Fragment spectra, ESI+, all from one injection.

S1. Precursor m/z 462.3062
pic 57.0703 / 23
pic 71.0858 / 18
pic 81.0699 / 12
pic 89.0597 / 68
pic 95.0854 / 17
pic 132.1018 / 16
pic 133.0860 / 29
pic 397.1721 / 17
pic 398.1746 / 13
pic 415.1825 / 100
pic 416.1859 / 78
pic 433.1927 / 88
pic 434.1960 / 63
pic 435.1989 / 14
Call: Best ion formula, uncertain: C23H44NO8+. The call may need more than this one scan. Much of the strong signal is not assigned to this ion. Retention time: 364 s.

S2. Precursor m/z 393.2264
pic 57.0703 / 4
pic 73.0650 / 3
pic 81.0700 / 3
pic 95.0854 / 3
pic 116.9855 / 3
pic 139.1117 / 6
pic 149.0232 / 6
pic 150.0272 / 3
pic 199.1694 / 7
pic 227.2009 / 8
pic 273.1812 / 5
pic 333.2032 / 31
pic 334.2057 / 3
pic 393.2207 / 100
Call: Fragments with one fitting formula: 139.1117 C9H15O+, 95.0854 C7H11+, 81.0700 C6H9+, 73.0650 C4H9O+, 57.0703 C4H9+. Formula: undetermined. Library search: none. Retention time: 382 s.

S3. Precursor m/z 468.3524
pic 57.0703 / 3
pic 89.0597 / 9 [C4H9O2+]
pic 95.0854 / 4 [C7H11+]
pic 133.0858 / 5
pic 213.1849 / 100 [C13H25O2+]
pic 214.1880 / 5
pic 227.2008 / 4
pic 293.1354 / 16
pic 347.2195 / 4
pic 348.2220 / 3
pic 353.1572 / 29
pic 407.2384 / 5
pic 408.2418 / 3
Call: Tentatively CCCCCCCCCCC(=O)OCCOCCOCCOCCOCCOCCO or a related isomer (C23H46O8, [M+NH4]+). Retention time: 378 s.
Structure candidates for C23H46O8 [M+NH4]+, most likely first: 27% CCCCCCCCCCC(=O)OCCOCCOCCOCCOCCOCCO; 73% none of these

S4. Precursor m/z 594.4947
pic 59.0496 / 36 [C3H7O+]
pic 89.0595 / 9
pic 117.0907 / 10 [C6H13O2+]
pic 171.1379 / 50 [C10H19O2+]
pic 172.1412 / 28
pic 199.1692 / 45 [C12H23O2+]
pic 200.1725 / 27
pic 227.2007 / 43 [C14H27O2+]
pic 228.2039 / 30
pic 255.2318 / 38 [C16H31O2+]
pic 256.2352 / 40
pic 311.2935 / 83 [C20H39O2+]
pic 339.3258 / 100
pic 340.3287 / 9
Call: Likely formula C32H64O8 ([M+NH4]+, ion C32H68NO8+). Retention time: 550 s.
Structure candidates for C32H64O8 [M+NH4]+, most likely first: 17% CCCCCCCCCCCCCCCCCC(=O)OCCOCCOCCOCCOCCOCCOCC; 5% CCCCCCCCCCCCCCCCCCCC(=O)OCCOCCOCCOCCOCCOCCO (in silico); 78% none of these

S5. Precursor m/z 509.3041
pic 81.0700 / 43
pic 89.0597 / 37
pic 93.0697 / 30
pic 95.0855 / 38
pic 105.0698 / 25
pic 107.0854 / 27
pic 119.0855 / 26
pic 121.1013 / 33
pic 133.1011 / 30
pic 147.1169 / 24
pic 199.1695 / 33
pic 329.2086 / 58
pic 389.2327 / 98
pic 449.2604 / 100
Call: Fragments with one fitting formula: 147.1169 C11H15+, 121.1013 C9H13+, 119.0855 C9H11+, 107.0854 C8H11+, 105.0698 C8H9+, 95.0855 C7H11+, 93.0697 C7H9+, 89.0597 C4H9O2+, 81.0700 C6H9+. Formula: undetermined. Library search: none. Retention time: 362 s.

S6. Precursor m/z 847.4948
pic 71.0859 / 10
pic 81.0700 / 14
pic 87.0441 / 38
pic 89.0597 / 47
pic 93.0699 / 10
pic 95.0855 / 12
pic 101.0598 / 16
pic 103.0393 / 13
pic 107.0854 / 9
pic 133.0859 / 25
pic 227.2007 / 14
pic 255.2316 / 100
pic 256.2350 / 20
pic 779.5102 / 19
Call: Fragments with one fitting formula: 107.0854 C8H11+, 103.0393 C4H7O3+, 101.0598 C5H9O2+, 95.0855 C7H11+, 93.0699 C7H9+, 89.0597 C4H9O2+, 87.0441 C4H7O2+, 81.0700 C6H9+, 71.0859 C5H11+. Formula: undetermined. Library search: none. Retention time: 435 s.

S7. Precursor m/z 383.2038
pic 79.0543 / 6 [C6H7+]
pic 81.0700 / 6 [C6H9+]
pic 85.0648 / 6 [C5H9O+]
pic 87.0442 / 6 [C4H7O2+]
pic 89.0595 / 5 [C4H9O2+]
pic 103.0754 / 18 [C5H11O2+]
pic 107.0854 / 12 [C8H11+]
pic 125.0961 / 10 [C8H13O+]
pic 171.1381 / 12 [C10H19O2+]
pic 185.1170 / 6 [C10H17O3+]
pic 207.0990 / 7 [C10H16NaO3+]
pic 267.1205 / 5 [C12H20NaO5+]
pic 323.1825 / 21 [C16H28NaO5+]
pic 383.2042 / 100 [C18H32NaO7+ precursor]
Call: Likely formula C18H32O7 ([M+Na]+, ion C18H32NaO7+). Retention time: 335 s.

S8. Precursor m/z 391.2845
pic 93.0699 / 10 [C7H9+]
pic 95.0856 / 11 [C7H11+]
pic 105.0700 / 15 [C8H9+]
pic 107.0856 / 10 [C8H11+]
pic 133.1012 / 21
pic 145.1013 / 9 [C11H13+]
pic 147.1169 / 10 [C11H15+]
pic 149.0235 / 46 [C8H5O3+]
pic 159.1170 / 12 [C12H15+]
pic 161.1327 / 11 [C12H17+]
pic 213.1640 / 22 [C16H21+]
pic 337.2526 / 11 [C24H33O+]
pic 355.2636 / 100 [C24H35O2+]
pic 356.2670 / 15
Call: [M+H]+ of C24H38O4; probably 12-Ketolithocholic acid, CC(CCC(=O)O)C1CCC2C3CCC4CC(O)CCC4(C)C3CC(=O)C12C or a near isomer. Retention time: 295 s.
Structure candidates for C24H38O4 [M+H]+, most likely first: 14% 12-Ketolithocholic acid, CC(CCC(=O)O)C1CCC2C3CCC4CC(O)CCC4(C)C3CC(=O)C12C; 12% 3beta-Hydroxy-11-oxo-5beta-cholan-24-oic Acid, CC(CCC(=O)O)C1CCC2C3CCC4CC(O)CCC4(C)C3C(=O)CC12C; 6% 3alpha,7beta-Dihydroxy-5beta-chol-22-en-24-oic Acid, CC(C=CC(=O)O)C1CCC2C3C(O)CC4CC(O)CCC4(C)C3CCC12C; 5% 7beta-Hydroxy-12-oxo-5beta-cholan-24-oic Acid, CC(CCC(=O)O)C1CCC2C3C(O)CC4CCCCC4(C)C3CC(=O)C12C; 63% none of these

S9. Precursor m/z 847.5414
pic 57.0703 / 17 [C4H9+]
pic 71.0858 / 21 [C5H11+]
pic 73.0650 / 10 [C4H9O+]
pic 81.0699 / 10 [C6H9+]
pic 85.1012 / 14 [C6H13+]
pic 87.0441 / 26 [C4H7O2+]
pic 89.0597 / 100 [C4H9O2+]
pic 95.0855 / 8 [C7H11+]
pic 117.0908 / 9 [C6H13O2+]
pic 133.0859 / 57
pic 177.1125 / 14 [C8H17O4+]
pic 227.2006 / 11 [C14H27O2+]
pic 269.2484 / 11 [C17H33O2+]
pic 847.5396 / 10 [C42H80NaO15+ precursor]
Call: Best ion formula, uncertain: C42H80NaO15+. Another ion of the same compound would help confirm this. Retention time: 451 s.

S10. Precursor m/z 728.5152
pic 67.0545 / 5 [C5H7+]
pic 81.0701 / 7 [C6H9+]
pic 87.0440 / 6 [C4H7O2+]
pic 89.0597 / 34 [C4H9O2+]
pic 93.0700 / 3
pic 95.0854 / 7 [C7H11+]
pic 109.1012 / 4 [C8H13+]
pic 121.1013 / 3
pic 133.0859 / 21
pic 177.1120 / 5 [C8H17O4+]
pic 323.2578 / 100 [C20H35O3+]
pic 324.2612 / 9
Call: Best ion formula, uncertain: C36H74NO13+. Retention time: 341 s.

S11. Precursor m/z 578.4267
pic 57.0704 / 4 [C4H9+]
pic 59.0496 / 4
pic 81.0701 / 4 [C6H9+]
pic 87.0442 / 8 [C4H7O2+]
pic 89.0596 / 12 [C4H9O2+]
pic 103.0391 / 6 [C4H7O3+]
pic 113.0597 / 5 [C6H9O2+]
pic 133.0855 / 6
pic 142.9386 / 7
pic 164.9204 / 37
pic 255.2317 / 12 [C16H31O2+]
pic 283.2636 / 9 [C18H35O2+]
pic 309.2779 / 100 [C20H37O2+]
pic 310.2808 / 9
Call: Best ion formula, uncertain: C30H60NO9+. Retention time: 486 s.
Structure candidates for C30H56O9 [M+NH4]+, most likely first: 12% CCCCCCCCC=CCCCCCCCC(=O)OCCOCCOCCOCCOCCOCC(=O)O (in silico); 88% none of these

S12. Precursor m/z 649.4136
pic 57.0703 / 9 [C4H9+]
pic 71.0494 / 5 [C4H7O+]
pic 71.0858 / 11 [C5H11+]
pic 73.0286 / 11 [C3H5O2+]
pic 73.0650 / 7 [C4H9O+]
pic 80.0546 / 6
pic 87.0441 / 22 [C4H7O2+]
pic 89.0597 / 65 [C4H9O2+]
pic 102.0676 / 6
pic 121.0646 / 6 [C8H9O+]
pic 133.0859 / 31
pic 177.1123 / 11 [C8H17O4+]
pic 530.3009 / 6
pic 649.4141 / 100 [C31H62NaO12+ precursor]
Call: Likely formula C31H62O12 ([M+Na]+, ion C31H62NaO12+). Another ion of the same compound would help confirm this. Retention time: 376 s.

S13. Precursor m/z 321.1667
pic 67.0546 / 58 [C5H7+]
pic 81.0700 / 100 [C6H9+]
pic 82.0733 / 9
pic 84.9598 / 27
pic 105.0699 / 13 [C8H9+]
pic 123.1168 / 81 [C9H15+]
pic 124.1201 / 14
pic 171.1380 / 18 [C10H19O2+]
pic 179.1430 / 28 [C12H19O+]
pic 183.1380 / 17 [C11H19O2+]
pic 239.1640 / 21 [C14H23O3+]
pic 243.1588 / 18 [C13H23O4+]
pic 261.1458 / 45 [C14H22NaO3+]
pic 321.1671 / 24 [C16H26NaO5+ precursor]
Call: Likely formula C16H26O5 ([M+Na]+, ion C16H26NaO5+). Retention time: 324 s.

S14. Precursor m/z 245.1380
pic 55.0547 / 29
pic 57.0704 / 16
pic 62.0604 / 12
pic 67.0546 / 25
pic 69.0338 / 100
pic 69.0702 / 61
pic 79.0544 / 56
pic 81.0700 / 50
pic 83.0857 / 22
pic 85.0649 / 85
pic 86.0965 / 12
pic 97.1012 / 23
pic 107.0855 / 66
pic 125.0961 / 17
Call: Neutral losses: C6H10O5 to 83.0857. Fragments with one fitting formula: 125.0961 C8H13O+, 107.0855 C8H11+, 97.1012 C7H13+, 86.0965 C5H12N+, 85.0649 C5H9O+, 83.0857 C6H11+, 81.0700 C6H9+, 79.0544 C6H7+, 69.0702 C5H9+, 69.0338 C4H5O+, 67.0546 C5H7+, 62.0604 C2H8NO+, 57.0704 C4H9+, 55.0547 C4H7+. Formula: undetermined. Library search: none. Retention time: 341 s.

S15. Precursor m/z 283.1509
pic 57.0703 / 14 [C4H9+]
pic 69.0702 / 13 [C5H9+]
pic 81.0700 / 18 [C6H9+]
pic 83.0856 / 13 [C6H11+]
pic 89.0597 / 100 [C4H9O2+]
pic 93.0699 / 15 [C7H9+]
pic 95.0855 / 19 [C7H11+]
pic 97.1012 / 13 [C7H13+]
pic 107.0855 / 14 [C8H11+]
pic 109.1012 / 13 [C8H13+]
pic 121.1013 / 18 [C9H13+]
pic 133.0859 / 46
pic 135.1167 / 13 [C10H15+]
pic 283.1512 / 42 [C13H24NaO5+ precursor]
Call: Best ion formula, uncertain: C13H24NaO5+. A better scan would help confirm this. Retention time: 350 s.

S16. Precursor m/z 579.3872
pic 67.0546 / 7 [C5H7+]
pic 71.0858 / 6 [C5H11+]
pic 81.0701 / 6 [C6H9+]
pic 87.0440 / 8 [C4H7O2+]
pic 89.0598 / 25
pic 95.0857 / 6 [C7H11+]
pic 109.1013 / 6 [C8H13+]
pic 133.0861 / 11
pic 227.2007 / 25 [C14H27O2+]
pic 255.2315 / 8 [C16H31O2+]
pic 408.2597 / 5
pic 459.3104 / 7
pic 519.3292 / 7 [C28H48NaO7+]
pic 579.3896 / 100 [C31H56NaO8+ precursor]
Call: Likely formula C31H56O8 ([M+Na]+, ion C31H56NaO8+). Another ion of the same compound would help confirm this. Retention time: 436 s.

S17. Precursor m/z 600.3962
pic 87.0441 / 3
pic 89.0598 / 23 [C4H9O2+]
pic 99.0441 / 5 [C5H7O2+]
pic 133.0860 / 14
pic 169.1224 / 100 [C10H17O2+]
pic 170.1258 / 4
pic 177.1124 / 3
pic 213.1486 / 9 [C12H21O3+]
Call: Likely formula C28H54O12 ([M+NH4]+, ion C28H58NO12+). Retention time: 296 s.

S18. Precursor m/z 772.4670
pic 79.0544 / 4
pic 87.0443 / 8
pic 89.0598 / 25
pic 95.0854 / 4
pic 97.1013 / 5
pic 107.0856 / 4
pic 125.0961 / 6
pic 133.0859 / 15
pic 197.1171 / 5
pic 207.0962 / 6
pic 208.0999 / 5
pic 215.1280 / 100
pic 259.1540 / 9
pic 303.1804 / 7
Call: Fragments with one fitting formula: 125.0961 C8H13O+, 89.0598 C4H9O2+, 87.0443 C4H7O2+. Formula: undetermined. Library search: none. Retention time: 307 s.

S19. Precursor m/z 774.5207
pic 57.0340 / 5 [C3H5O+]
pic 57.0703 / 3
pic 59.0496 / 7 [C3H7O+]
pic 73.0287 / 28 [C3H5O2+]
pic 87.0441 / 6 [C4H7O2+]
pic 89.0597 / 12 [C4H9O2+]
pic 117.0546 / 17 [C5H9O3+]
pic 133.0860 / 6
pic 227.2007 / 100 [C14H27O2+]
pic 228.2040 / 6
Call: Tentatively CCCCCCCCCCCC(=O)OCCOCCOCCOCCOCCOCCOCCOCCOCCOCCOCCOCCC(=O)O or a related isomer (C37H72O15, [M+NH4]+). Retention time: 420 s.
Structure candidates for C37H72O15 [M+NH4]+, most likely first: 24% CCCCCCCCCCCC(=O)OCCOCCOCCOCCOCCOCCOCCOCCOCCOCCOCCOCCC(=O)O; 16% CCCCCCCCCCCC(=O)OCCOCCOCCOCCOCCOCCOCCOCCOCCOCCOCCOCC(=O)OC; 60% none of these

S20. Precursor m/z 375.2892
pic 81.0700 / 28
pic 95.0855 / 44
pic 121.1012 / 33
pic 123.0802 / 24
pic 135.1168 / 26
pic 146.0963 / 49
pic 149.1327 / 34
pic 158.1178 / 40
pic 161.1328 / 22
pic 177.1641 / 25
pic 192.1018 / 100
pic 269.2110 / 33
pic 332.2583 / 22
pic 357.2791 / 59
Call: Neutral losses: H2O to 357.2791. Fragments with one fitting formula: 161.1328 C12H17+, 158.1178 C8H16NO2+, 149.1327 C11H17+, 146.0963 C10H12N+, 135.1168 C10H15+, 121.1012 C9H13+, 95.0855 C7H11+, 81.0700 C6H9+. Formula: undetermined. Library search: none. Retention time: 340 s.

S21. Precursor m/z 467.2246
pic 91.0542 / 9 [C7H7+]
pic 93.0698 / 7 [C7H9+]
pic 105.0698 / 20 [C8H9+]
pic 119.0855 / 15 [C9H11+]
pic 131.0855 / 15 [C10H11+]
pic 145.1011 / 23 [C11H13+]
pic 147.1167 / 70 [C11H15+]
pic 187.1480 / 28 [C14H19+]
pic 205.1587 / 10 [C14H21O+]
pic 227.1406 / 11 [C14H20NaO+]
pic 287.1611 / 17 [C16H24NaO3+]
pic 347.1828 / 31 [C18H28NaO5+]
pic 407.2039 / 68 [C20H32NaO7+]
pic 467.2248 / 100 [C22H36NaO9+ precursor]
Call: Likely formula C22H36O9 ([M+Na]+, ion C22H36NaO9+). Retention time: 310 s.

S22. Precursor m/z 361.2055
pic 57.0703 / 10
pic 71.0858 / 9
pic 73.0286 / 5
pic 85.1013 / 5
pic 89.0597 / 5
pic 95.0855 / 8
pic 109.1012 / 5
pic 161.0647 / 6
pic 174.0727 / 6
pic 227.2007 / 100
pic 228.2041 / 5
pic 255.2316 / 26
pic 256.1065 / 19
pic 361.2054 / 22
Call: Fragments with one fitting formula: 95.0855 C7H11+, 89.0597 C4H9O2+, 85.1013 C6H13+, 71.0858 C5H11+, 57.0703 C4H9+. Formula: undetermined. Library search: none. Retention time: 437 s.

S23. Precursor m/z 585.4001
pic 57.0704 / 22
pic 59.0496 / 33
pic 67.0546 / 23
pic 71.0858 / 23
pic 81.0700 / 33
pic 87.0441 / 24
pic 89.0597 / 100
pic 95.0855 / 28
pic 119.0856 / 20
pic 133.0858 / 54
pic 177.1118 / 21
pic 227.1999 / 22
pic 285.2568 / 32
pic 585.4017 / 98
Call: Ranked ion formulas (unconfirmed): C32H57O9+ (score 0.78, explains 100%). Top candidate: [M+H]+ of C32H56O9. Assuming C32H57O9+: fragments: 285.2568 C21H33+, 227.1999 C14H27O2+, 119.0856 C9H11+, 95.0855 C7H11+, 87.0441 C4H7O2+, 81.0700 C6H9+, 71.0858 C5H11+, 67.0546 C5H7+, 59.0496 C3H7O+, 57.0704 C4H9+. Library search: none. Retention time: 451 s.

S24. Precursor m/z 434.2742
pic 57.0703 / 7 [C4H9+]
pic 71.0858 / 11 [C5H11+]
pic 81.0700 / 13 [C6H9+]
pic 89.0597 / 39 [C4H9O2+]
pic 95.0855 / 19 [C7H11+]
pic 107.0855 / 9 [C8H11+]
pic 121.1011 / 17 [C9H13+]
pic 133.0859 / 20
pic 135.1167 / 10 [C10H15+]
pic 177.1638 / 44 [C13H21+]
pic 199.1692 / 100 [C12H23O2+]
pic 200.1726 / 12
pic 233.0695 / 9
pic 238.1324 / 11
Call: Likely formula C21H36O8 ([M+NH4]+, ion C21H40NO8+). Another ion of the same compound would help confirm this. Retention time: 354 s.

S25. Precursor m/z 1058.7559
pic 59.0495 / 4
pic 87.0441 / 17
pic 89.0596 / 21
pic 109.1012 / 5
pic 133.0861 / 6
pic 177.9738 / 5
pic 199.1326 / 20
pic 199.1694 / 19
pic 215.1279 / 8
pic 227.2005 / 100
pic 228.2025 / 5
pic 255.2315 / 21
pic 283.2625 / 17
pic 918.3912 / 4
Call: Fragments with one fitting formula: 109.1012 C8H13+, 89.0596 C4H9O2+, 87.0441 C4H7O2+. Formula: undetermined. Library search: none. Retention time: 567 s.

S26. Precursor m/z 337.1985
pic 67.0546 / 6 [C5H7+]
pic 81.0700 / 10 [C6H9+]
pic 93.0699 / 10 [C7H9+]
pic 95.0855 / 12 [C7H11+]
pic 98.9755 / 7
pic 107.0856 / 7 [C8H11+]
pic 123.1167 / 7 [C9H15+]
pic 135.1168 / 6 [C10H15+]
pic 171.1382 / 22 [C10H19O2+]
pic 195.1752 / 12 [C13H23O+]
pic 277.1425 / 8
pic 277.1768 / 76 [C15H26NaO3+]
pic 278.1806 / 7
pic 337.1982 / 100 [C17H30NaO5+ precursor]
Call: Likely formula C17H30O5 ([M+Na]+, ion C17H30NaO5+). Retention time: 350 s.

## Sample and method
Source: Homo sapiens
MS platform: Q Exactive
Study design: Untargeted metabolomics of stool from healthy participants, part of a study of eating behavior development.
Extract: ethanol-water (9:1)
Clinical group: healthy
Method: C18 RP-UHPLC, Q Exactive, positive mode
Material: stool
Dataset: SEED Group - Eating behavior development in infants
Keywords: Metabolomics
